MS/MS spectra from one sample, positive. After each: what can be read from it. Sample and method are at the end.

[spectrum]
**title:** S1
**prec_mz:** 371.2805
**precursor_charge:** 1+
353.2692 (100)[C21H37O4+] 279.2320 (99)[C18H31O2+]
99.0810 (97)[C6H11O+] 147.1170 (81)[C11H15+]
81.0706 (71)[C6H9+] 95.0861 (63)[C7H11+]
149.0963 (60)[C10H13O+] 261.2215 (43)[C18H29O+]
165.1276 (39)[C11H17O+] 109.1016 (37)[C8H13+]
163.1483 (31)[C12H19+] 243.2108 (28)[C18H27+]
107.0861 (27)[C8H11+] 121.1015 (26)[C9H13+]
93.0704 (26)[C7H9+] 135.1170 (25)[C10H15+]
181.1587 (19)[C12H21O+] 153.1276 (19)[C10H17O+]
119.0859 (18)[C9H11+] 161.1327 (18)[C12H17+]
173.1328 (18)[C13H17+] 83.0862 (17)[C6H11+]
Call: Likely the lipid MG 18:2;O (C21H38O5, [M+H]+). It comes off at 9.3 min.

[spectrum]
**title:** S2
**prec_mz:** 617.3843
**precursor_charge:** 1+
617.3878 (100)[C30H58NaO11+ (precursor)] 277.0894 (23)[C9H18NaO8+]
525.3403 (14)[C27H50NaO8+] 95.0860 (3)[C7H11+]
81.0707 (2)[C6H9+] 89.0604 (2)[C4H9O2+]
133.0863 (2)[C6H13O3+] 107.0862 (2)[C8H11+]
599.3885 (2) 125.0965 (2)[C8H13O+]
109.1016 (2)[C8H13+] 93.0706 (2)[C7H9+]
119.0861 (2)[C9H11+] 121.1015 (1)[C9H13+]
97.1018 (1)[C7H13+] 135.1169 (1)[C10H15+]
585.3486 (1) 159.1168 (1)[C12H15+]
131.0859 (1)[C10H11+] 133.1017 (1)[C10H13+]
123.1170 (1)[C9H15+] 91.0549 (1)[C7H7+]
Call: Ion formula probably C30H58NaO11+. It comes off at 9.3 min.

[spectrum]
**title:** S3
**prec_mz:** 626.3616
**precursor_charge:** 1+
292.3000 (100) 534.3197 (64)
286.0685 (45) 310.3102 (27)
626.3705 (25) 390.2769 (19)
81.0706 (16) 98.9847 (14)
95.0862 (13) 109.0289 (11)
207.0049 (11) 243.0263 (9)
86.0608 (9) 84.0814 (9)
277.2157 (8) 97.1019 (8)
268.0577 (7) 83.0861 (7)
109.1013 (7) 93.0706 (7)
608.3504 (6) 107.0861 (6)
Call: Low-mass fragments fit 109.1013 C8H13+, 109.0289 C6H5O2+, 107.0861 C8H11+, 97.1019 C7H13+, 95.0862 C7H11+, 93.0706 C7H9+, 86.0608 C4H8NO+, 84.0814 C5H10N+, 83.0861 C6H11+, 81.0706 C6H9+. It comes off at 9.3 min.

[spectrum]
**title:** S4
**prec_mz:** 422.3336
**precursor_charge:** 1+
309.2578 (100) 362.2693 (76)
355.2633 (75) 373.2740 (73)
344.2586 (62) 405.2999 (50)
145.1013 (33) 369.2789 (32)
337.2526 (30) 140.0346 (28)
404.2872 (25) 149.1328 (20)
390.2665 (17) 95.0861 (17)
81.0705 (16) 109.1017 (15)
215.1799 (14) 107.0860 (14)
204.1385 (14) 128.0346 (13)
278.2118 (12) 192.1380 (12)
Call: Low-mass fragments fit 149.1328 C11H17+, 145.1013 C11H13+, 140.0346 C6H6NO3+, 128.0346 C5H6NO3+, 109.1017 C8H13+, 107.0860 C8H11+, 95.0861 C7H11+, 81.0705 C6H9+. It comes off at 9.4 min.

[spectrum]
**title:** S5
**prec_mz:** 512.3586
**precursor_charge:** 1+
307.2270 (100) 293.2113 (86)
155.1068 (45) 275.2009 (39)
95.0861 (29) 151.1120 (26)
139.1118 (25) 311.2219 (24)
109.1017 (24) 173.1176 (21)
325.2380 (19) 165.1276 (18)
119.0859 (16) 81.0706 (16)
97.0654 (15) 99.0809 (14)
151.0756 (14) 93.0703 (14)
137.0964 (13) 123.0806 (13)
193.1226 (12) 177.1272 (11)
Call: Tentative formulas, best first: C28H50NO7+ (100% of fragment height). Assuming C28H50NO7+: fragments: 325.2380 C19H33O4+, 311.2219 C18H31O4+, 307.2270 C19H31O3+, 293.2113 C18H29O3+, 275.2009 C18H27O2+, 193.1226 C12H17O2+, 177.1272 C12H17O+, 173.1176 C9H17O3+, 165.1276 C11H17O+, 155.1068 C9H15O2+, 151.1120 C10H15O+, 151.0756 C9H11O2+, 139.1118 C9H15O+, 137.0964 C9H13O+, 123.0806 C8H11O+, 119.0859 C9H11+, 109.1017 C8H13+, 99.0809 C6H11O+, 97.0654 C6H9O+, 95.0861 C7H11+, 93.0703 C7H9+, 81.0706 C6H9+. It comes off at 9.4 min.

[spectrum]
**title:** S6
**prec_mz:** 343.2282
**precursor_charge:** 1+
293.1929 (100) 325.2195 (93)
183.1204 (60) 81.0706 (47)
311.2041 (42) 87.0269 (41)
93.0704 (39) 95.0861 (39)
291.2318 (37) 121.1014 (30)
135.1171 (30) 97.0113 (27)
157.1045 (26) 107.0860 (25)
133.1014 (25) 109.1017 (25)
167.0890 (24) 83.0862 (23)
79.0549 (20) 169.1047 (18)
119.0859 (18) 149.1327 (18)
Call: Low-mass fragments fit 149.1327 C11H17+, 135.1171 C10H15+, 133.1014 C10H13+, 121.1014 C9H13+, 119.0859 C9H11+, 109.1017 C8H13+, 107.0860 C8H11+, 95.0861 C7H11+, 93.0704 C7H9+, 83.0862 C6H11+, 81.0706 C6H9+, 79.0549 C6H7+. Tentative formulas, best first: C17H36NaO3S+ (90% of fragment height). It comes off at 9.4 min.

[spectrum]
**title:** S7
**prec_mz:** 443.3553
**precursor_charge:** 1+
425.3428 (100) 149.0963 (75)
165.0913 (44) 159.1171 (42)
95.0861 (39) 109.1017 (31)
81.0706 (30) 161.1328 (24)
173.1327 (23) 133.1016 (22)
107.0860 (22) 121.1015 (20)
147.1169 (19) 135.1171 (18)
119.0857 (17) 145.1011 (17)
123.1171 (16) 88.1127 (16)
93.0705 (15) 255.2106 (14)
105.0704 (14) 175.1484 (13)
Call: Low-mass fragments fit 173.1327 C13H17+, 161.1328 C12H17+, 159.1171 C12H15+, 147.1169 C11H15+, 145.1011 C11H13+, 135.1171 C10H15+, 133.1016 C10H13+, 123.1171 C9H15+, 121.1015 C9H13+, 119.0857 C9H11+, 109.1017 C8H13+, 107.0860 C8H11+, 105.0704 C8H9+, 95.0861 C7H11+, 93.0705 C7H9+, 88.1127 C5H14N+, 81.0706 C6H9+. It comes off at 9.4 min.

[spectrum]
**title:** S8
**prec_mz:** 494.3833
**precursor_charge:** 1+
137.0599 (100)[C8H9O2+] 401.3054 (82)[C26H41O3+]
163.0754 (41)[C10H11O2+] 433.3291 (35)
177.0912 (27)[C11H13O2+] 155.0104 (14)
98.9846 (12) 378.2246 (11)
441.3380 (9)[C29H45O3+] 95.0862 (8)[C7H11+]
383.2940 (8)[C26H39O2+] 81.0706 (7)[C6H9+]
179.0707 (6)[C10H11O3+] 121.1015 (5)[C9H13+]
109.1016 (5)[C8H13+] 161.0960 (5)[C11H13O+]
83.0863 (4)[C6H11+] 107.0861 (4)[C8H11+]
93.0703 (4)[C7H9+] 173.0212 (4)
135.1175 (3) 373.3087 (3)
Call: Ion formula probably C29H52NO5+. It comes off at 9.5 min.

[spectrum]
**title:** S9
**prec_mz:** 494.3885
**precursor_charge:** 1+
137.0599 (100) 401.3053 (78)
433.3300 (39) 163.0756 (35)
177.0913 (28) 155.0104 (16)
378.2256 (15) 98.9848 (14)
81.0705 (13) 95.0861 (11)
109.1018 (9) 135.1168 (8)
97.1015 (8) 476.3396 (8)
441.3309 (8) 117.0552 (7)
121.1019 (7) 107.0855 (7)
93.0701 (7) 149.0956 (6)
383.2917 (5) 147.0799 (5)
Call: Low-mass fragments fit 135.1168 C10H15+, 121.1019 C9H13+, 117.0552 C5H9O3+, 109.1018 C8H13+, 107.0855 C8H11+, 97.1015 C7H13+, 95.0861 C7H11+, 93.0701 C7H9+, 81.0705 C6H9+. It comes off at 9.5 min.

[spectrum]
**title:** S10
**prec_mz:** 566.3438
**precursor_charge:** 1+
146.0602 (100)[C9H8NO+] 192.0657 (82)[C10H10NO3+]
174.0552 (51)[C10H8NO2+] 357.2791 (14)[C24H37O2+]
165.0915 (4) 81.0706 (4)
95.0861 (4) 161.1327 (3)
109.1016 (3) 83.0862 (3)
147.1167 (3) 135.1167 (3)
121.1016 (3) 175.1479 (2)
149.1327 (2) 107.0860 (2)
97.1016 (2) 201.1635 (2)
133.1012 (2)
Call: Ion C34H48NO6+, likely [M+H]+ of C34H47NO6; structure open. It comes off at 9.5 min.
Ranked candidates for C34H47NO6 [M+H]+: CC(CCC(=O)O)C1CCC2C3C(O)CC4CC(OC(=O)CC5C(=O)Nc6ccccc65)CCC4(C)C3CCC12C (in silico) 17%; CC(CCC(=O)O)C1CCC2C3CC(O)C4CC(OC(=O)CC5C(=O)Nc6ccccc65)CCC4(C)C3CCC12C (in silico) 5%; not listed 78%

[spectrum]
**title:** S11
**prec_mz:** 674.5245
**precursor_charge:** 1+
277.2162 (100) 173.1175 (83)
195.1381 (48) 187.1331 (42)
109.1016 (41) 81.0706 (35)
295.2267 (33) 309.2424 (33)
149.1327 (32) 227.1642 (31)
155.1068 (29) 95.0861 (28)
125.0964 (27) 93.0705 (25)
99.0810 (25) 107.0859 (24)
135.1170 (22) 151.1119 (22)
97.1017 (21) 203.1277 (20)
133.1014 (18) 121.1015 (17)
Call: Low-mass fragments fit 149.1327 C11H17+, 135.1170 C10H15+, 133.1014 C10H13+, 125.0964 C8H13O+, 121.1015 C9H13+, 109.1016 C8H13+, 107.0859 C8H11+, 99.0810 C6H11O+, 97.1017 C7H13+, 95.0861 C7H11+, 93.0705 C7H9+, 81.0706 C6H9+. It comes off at 9.6 min.

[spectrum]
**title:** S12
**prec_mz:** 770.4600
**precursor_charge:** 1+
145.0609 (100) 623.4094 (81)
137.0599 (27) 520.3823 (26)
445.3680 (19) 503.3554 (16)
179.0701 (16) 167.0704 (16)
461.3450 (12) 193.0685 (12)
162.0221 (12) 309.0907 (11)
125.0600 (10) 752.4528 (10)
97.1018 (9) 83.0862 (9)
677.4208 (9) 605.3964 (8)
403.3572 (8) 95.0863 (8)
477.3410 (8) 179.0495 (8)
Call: Low-mass fragments fit 145.0609 C5H9N2O3+, 125.0600 C7H9O2+, 97.1018 C7H13+, 95.0863 C7H11+, 83.0862 C6H11+. It comes off at 9.6 min.

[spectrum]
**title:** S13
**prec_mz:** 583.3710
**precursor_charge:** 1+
192.0657 (100)[C10H10NO3+] 146.0602 (69)[C9H8NO+]
174.0551 (42)[C10H8NO2+] 583.3796 (26)[C34H51N2O6+ (precursor)]
357.2790 (17)[C24H37O2+] 95.0862 (12)[C7H11+]
81.0706 (11)[C6H9+] 515.3201 (9)
107.0859 (8)[C8H11+] 93.0701 (8)[C7H9+]
109.1019 (7)[C8H13+] 119.0865 (7)[C9H11+]
135.1174 (7)[C10H15+] 121.1019 (6)[C9H13+]
161.1334 (6)[C12H17+] 145.1016 (6)[C11H13+]
84.0818 (6)[C5H10N+] 147.1173 (6)[C11H15+]
105.0707 (5)[C8H9+] 175.1492 (5)[C13H19+]
133.1022 (5)[C10H13+] 83.0866 (5)[C6H11+]
Call: Ion C34H51N2O6+, likely [M+NH4]+ of C34H47NO6; structure open. It comes off at 9.6 min.
Ranked candidates for C34H47NO6 [M+NH4]+: CC(CCC(=O)O)C1CCC2C3C(O)CC4CC(OC(=O)CC5C(=O)Nc6ccccc65)CCC4(C)C3CCC12C (in silico) 13%; CC(CCC(=O)O)C1CCC2C3CC(O)C4CC(OC(=O)CC5C(=O)Nc6ccccc65)CCC4(C)C3CCC12C (in silico) 7%; not listed 80%

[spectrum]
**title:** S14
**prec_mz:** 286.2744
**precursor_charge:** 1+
286.2743 (100)[C17H36NO2+ (precursor)] 76.0765 (73)[C3H10NO+]
269.2477 (65)[C17H33O2+] 95.0861 (21)[C7H11+]
268.2636 (21)[C17H34NO+] 268.2997 (14)
109.1017 (13)[C8H13+] 81.0706 (13)[C6H9+]
85.1018 (12)[C6H13+] 83.0863 (10)[C6H11+]
97.1017 (9)[C7H13+] 111.1172 (6)[C8H15+]
123.1174 (6)[C9H15+] 144.0893 (3)
143.0858 (3) 137.1325 (2)
79.0548 (2) 136.1208 (2)
125.1329 (2)
Call: [M+H]+ of C17H35NO2; probably Pentadecanoyl Ethanolamide, CCCCCCCCCCCCCCC(=O)NCCO or a near isomer. It comes off at 9.6 min.
Ranked candidates for C17H35NO2 [M+H]+: Pentadecanoyl Ethanolamide, CCCCCCCCCCCCCCC(=O)NCCO 10%; not listed 90%

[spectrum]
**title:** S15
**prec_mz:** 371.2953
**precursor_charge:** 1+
371.2952 (100)[C25H39O2+ (precursor)] 95.0861 (24)[C7H11+]
135.1170 (21)[C10H15+] 81.0705 (20)[C6H9+]
109.1016 (20)[C8H13+] 107.0860 (19)[C8H11+]
149.1327 (18)[C11H17+] 161.1327 (18)[C12H17+]
215.1796 (18)[C16H23+] 147.1169 (16)[C11H15+]
121.1014 (16)[C9H13+] 289.2162 (15)[C19H29O2+]
175.1483 (14)[C13H19+] 339.2684 (14)[C24H35O+]
93.0704 (14)[C7H9+] 133.1014 (13)[C10H13+]
261.1851 (12)[C17H25O2+] 201.1638 (12)[C15H21+]
243.2106 (11)[C18H27+] 321.2577 (11)[C24H33+]
235.1696 (11)[C15H23O2+] 119.0860 (11)[C9H11+]
Call: [M+H-2H2O]+ of C25H42O4; probably Methyl Deoxycholate, COC(=O)CCC(C)C1CCC2C3CCC4CC(O)CCC4(C)C3CC(O)C12C or a near isomer. Class: Steroids and steroid derivatives. It comes off at 9.6 min.
Ranked candidates: Methyl Deoxycholate, COC(=O)CCC(C)C1CCC2C3CCC4CC(O)CCC4(C)C3CC(O)C12C as [M+H-2H2O]+ 36%; COC(=O)CCC(C)C1CCC2C3C(O)CC4CC(O)CCC4(C)C3CCC12C as [M+H-2H2O]+ 6%; COC(=O)CCC(C)C1CCC2C3CCC4C=CCCC4(C)C3CC(O)C12C as [M+H-H2O]+ 5%; COC(=O)CCC(C)C1CCC2C3CCC4CC(O)CCC4(C)C3C(O)CC12C as [M+H-2H2O]+ 5%; CC(CCC(=O)O)C1(C)CCC2C3C(O)CC4CC(O)CCC4(C)C3CCC21C as [M+H-2H2O]+ 3%; not listed 45%

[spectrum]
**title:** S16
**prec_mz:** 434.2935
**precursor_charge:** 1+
179.0374 (100)[C6H11O4S+] 196.0640 (69)[C6H14NO4S+]
358.2412 (56)[C19H36NO3S+] 120.0117 (45)[C3H6NO2S+]
122.0273 (41)[C3H8NO2S+] 326.2691 (36)[C19H36NO3+]
160.0429 (19)[C6H10NO2S+] 178.0534 (16)[C6H12NO3S+]
89.0062 (14)[C3H5OS+] 107.0166 (13)[C3H7O2S+]
132.0479 (13)[C5H10NOS+] 313.2738 (12)[C19H37O3+]
256.2636 (11)[C16H34NO+] 95.0861 (10)[C7H11+]
133.0321 (9)[C5H9O2S+] 161.0267 (9)[C6H9O3S+]
81.0705 (7)[C6H9+] 76.0223 (6)[C2H6NS+]
83.0862 (6)[C6H11+] 114.0376 (6)[C5H8NS+]
109.1016 (5)[C8H13+] 150.0582 (5)[C5H12NO2S+]
Call: Tentatively CCCCCCCCCCCCCCCC(=O)NC(CSCC(O)CO)C(=O)O or a related isomer (C22H43NO5S, [M+H]+). Class: Carboxylic acids and derivatives. It comes off at 9.6 min.
Ranked candidates for C22H43NO5S [M+H]+: CCCCCCCCCCCCCCCC(=O)NC(CSCC(O)CO)C(=O)O 50%; CCCCCCCCCCCCCCCC(=O)NC(CSC(CO)CO)C(=O)O 9%; not listed 41%

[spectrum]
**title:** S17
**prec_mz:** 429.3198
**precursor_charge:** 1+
429.3188 (100)[C22H46NaO6+ (precursor)] 149.0962 (77)[C10H13O+]
115.0369 (24)[C3H8NaO3+] 81.0705 (2)
95.0860 (2) 121.1016 (2)
337.2717 (2) 109.1016 (2)
Call: Ion C22H46NaO6+, likely [M+Na]+ of C22H46O6; structure open. It comes off at 9.7 min.

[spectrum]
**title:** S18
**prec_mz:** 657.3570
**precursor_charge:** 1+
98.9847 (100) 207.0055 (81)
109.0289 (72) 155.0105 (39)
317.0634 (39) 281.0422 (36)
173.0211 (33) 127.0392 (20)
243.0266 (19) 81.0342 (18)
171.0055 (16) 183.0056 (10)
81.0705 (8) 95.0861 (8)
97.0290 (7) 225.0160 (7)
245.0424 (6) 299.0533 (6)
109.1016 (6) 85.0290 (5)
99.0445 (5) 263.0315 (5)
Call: Low-mass fragments fit 109.1016 C8H13+, 109.0289 C6H5O2+, 97.0290 C5H5O2+, 95.0861 C7H11+, 85.0290 C4H5O2+, 81.0705 C6H9+, 81.0342 C5H5O+. It comes off at 9.7 min.

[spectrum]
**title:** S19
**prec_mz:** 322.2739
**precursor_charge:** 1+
322.2741 (100)[C20H36NO2+ (precursor)] 95.0861 (58)[C7H11+]
81.0706 (52)[C6H9+] 93.0705 (41)[C7H9+]
121.1015 (36)[C9H13+] 243.2108 (34)[C18H27+]
261.2215 (31)[C18H29O+] 109.1016 (30)[C8H13+]
262.2530 (29)[C18H32N+] 107.0860 (29)[C8H11+]
135.1170 (26)[C10H15+] 79.0550 (25)[C6H7+]
177.1641 (21)[C13H21+] 304.2639 (21)[C20H34NO+]
149.1328 (20)[C11H17+] 163.1484 (17)[C12H19+]
91.0549 (17)[C7H7+] 123.1173 (16)[C9H15+]
131.0861 (15)[C10H11+] 97.1017 (14)[C7H13+]
147.1173 (14)[C11H15+] 105.0705 (14)[C8H9+]
Call: Tentatively the lipid NAE 18:3 (C20H35NO2, [M+H]+). It comes off at 9.7 min.

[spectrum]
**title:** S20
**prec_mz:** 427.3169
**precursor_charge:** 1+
151.0755 (100)[C9H11O2+] 149.0963 (89)[C10H13O+]
191.1068 (34)[C12H15O2+] 205.1224 (20)[C13H17O2+]
109.1016 (11)[C8H13+] 165.0911 (10)[C10H13O2+]
95.0861 (9)[C7H11+] 177.0912 (8)[C11H13O2+]
135.1170 (8)[C10H15+] 81.0705 (6)[C6H9+]
123.1171 (6)[C9H15+] 121.1014 (5)[C9H13+]
107.0860 (5)[C8H11+] 149.1323 (5)[C11H17+]
175.1118 (4)[C12H15O+] 153.1274 (4)
93.0705 (4) 219.1379 (4)
203.1797 (4) 177.1638 (4)
133.1013 (3) 189.1272 (3)
Call: Ion formula probably C23H43N2O5+. This ion alone may not settle the call. It comes off at 9.7 min.

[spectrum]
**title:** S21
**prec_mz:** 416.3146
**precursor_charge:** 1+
357.2788 (100)[C24H37O2+] 339.2683 (32)[C24H35O+]
161.1326 (25)[C12H17+] 135.1169 (25)[C10H15+]
147.1169 (21)[C11H15+] 121.1014 (13)[C9H13+]
175.1482 (13)[C13H19+] 385.2586 (13)
321.2579 (11)[C24H33+] 149.1326 (11)[C11H17+]
81.0705 (11)[C6H9+] 95.0861 (11)[C7H11+]
317.2109 (10)[C20H29O3+] 289.2163 (10)[C19H29O2+]
133.1013 (10)[C10H13+] 107.0860 (10)[C8H11+]
109.1016 (9)[C8H13+] 335.2217 (9)
215.1795 (8)[C16H23+] 201.1638 (8)[C15H21+]
229.1590 (7)[C16H21O+] 375.2897 (7)[C24H39O3+]
Call: The ion is C26H42NO3+. Class: Steroids and steroid derivatives. A better scan would help confirm this. It comes off at 9.7 min.

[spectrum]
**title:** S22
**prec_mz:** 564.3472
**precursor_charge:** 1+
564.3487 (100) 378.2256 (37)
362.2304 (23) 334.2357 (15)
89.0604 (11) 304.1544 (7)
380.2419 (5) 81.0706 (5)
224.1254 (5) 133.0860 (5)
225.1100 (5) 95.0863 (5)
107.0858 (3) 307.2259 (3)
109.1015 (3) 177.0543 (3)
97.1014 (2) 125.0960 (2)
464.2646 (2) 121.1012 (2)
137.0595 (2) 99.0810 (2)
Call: Low-mass fragments fit 121.1012 C9H13+, 109.1015 C8H13+, 107.0858 C8H11+, 99.0810 C6H11O+, 97.1014 C7H13+, 95.0863 C7H11+, 89.0604 C4H9O2+, 81.0706 C6H9+. It comes off at 9.7 min.

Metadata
Organism or sample type: Mus musculus
Instrument: Q Exactive
Preparation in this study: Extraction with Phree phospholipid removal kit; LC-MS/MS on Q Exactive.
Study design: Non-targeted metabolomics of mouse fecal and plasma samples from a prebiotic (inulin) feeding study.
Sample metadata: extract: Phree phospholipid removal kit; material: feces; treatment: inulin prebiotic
Title: Plasma and Fecal Samples
